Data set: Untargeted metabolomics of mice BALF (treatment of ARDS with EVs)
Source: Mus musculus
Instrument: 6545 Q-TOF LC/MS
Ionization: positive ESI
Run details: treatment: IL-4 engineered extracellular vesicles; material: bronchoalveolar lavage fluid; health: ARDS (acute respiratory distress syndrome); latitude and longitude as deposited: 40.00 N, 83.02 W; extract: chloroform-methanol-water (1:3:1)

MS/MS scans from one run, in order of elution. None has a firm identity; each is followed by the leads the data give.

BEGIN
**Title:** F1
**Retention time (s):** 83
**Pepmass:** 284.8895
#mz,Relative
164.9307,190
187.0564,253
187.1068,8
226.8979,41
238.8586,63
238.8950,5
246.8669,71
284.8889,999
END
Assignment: Reads as inorganic or metal-containing ion. A better scan would help confirm this.

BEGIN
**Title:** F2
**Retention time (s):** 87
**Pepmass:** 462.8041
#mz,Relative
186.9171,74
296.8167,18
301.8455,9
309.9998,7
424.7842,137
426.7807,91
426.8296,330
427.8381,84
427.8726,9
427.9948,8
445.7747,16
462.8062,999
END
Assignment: Reads as inorganic or metal-containing ion.

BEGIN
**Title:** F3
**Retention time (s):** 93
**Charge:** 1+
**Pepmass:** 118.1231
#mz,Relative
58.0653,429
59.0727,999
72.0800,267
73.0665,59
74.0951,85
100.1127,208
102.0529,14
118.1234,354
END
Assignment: Likely N,N-Diethylethanolamine, CCN(CC)CCO (C6H15NO, [M+H]+). Likely class: Organonitrogen compounds.
Chance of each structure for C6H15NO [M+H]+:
  78% N,N-Diethylethanolamine, CCN(CC)CCO
  22% other
Assigned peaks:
  118.1234: C6H16NO+ (precursor)
  100.1127: C6H14N+ loss of H2O
  72.0800: C4H10N+ loss of C2H6O
  58.0653: C3H8N+ loss of C3H8O

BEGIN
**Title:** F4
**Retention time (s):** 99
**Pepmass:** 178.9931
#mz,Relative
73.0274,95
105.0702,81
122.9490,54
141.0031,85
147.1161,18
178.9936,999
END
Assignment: Formula: undetermined. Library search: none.

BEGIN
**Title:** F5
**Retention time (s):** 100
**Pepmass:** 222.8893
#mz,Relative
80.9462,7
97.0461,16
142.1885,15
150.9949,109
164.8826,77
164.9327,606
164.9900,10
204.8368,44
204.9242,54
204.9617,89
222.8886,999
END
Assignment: Reads as inorganic or metal-containing ion. A better scan would help confirm this.

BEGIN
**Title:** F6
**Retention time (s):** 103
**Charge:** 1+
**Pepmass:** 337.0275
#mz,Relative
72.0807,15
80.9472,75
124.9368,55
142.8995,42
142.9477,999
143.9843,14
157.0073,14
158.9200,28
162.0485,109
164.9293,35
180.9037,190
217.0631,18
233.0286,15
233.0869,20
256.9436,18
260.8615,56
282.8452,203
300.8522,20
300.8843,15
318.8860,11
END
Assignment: Reads as inorganic or metal-containing ion.

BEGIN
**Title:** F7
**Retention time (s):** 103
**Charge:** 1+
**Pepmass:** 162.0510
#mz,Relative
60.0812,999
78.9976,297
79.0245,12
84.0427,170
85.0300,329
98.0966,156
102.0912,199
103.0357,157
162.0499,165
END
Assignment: Formula: undetermined. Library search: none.

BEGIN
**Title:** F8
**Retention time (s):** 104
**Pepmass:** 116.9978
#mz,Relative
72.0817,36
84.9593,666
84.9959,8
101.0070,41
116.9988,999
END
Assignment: Reads as inorganic or metal-containing ion. A better scan would help confirm this.
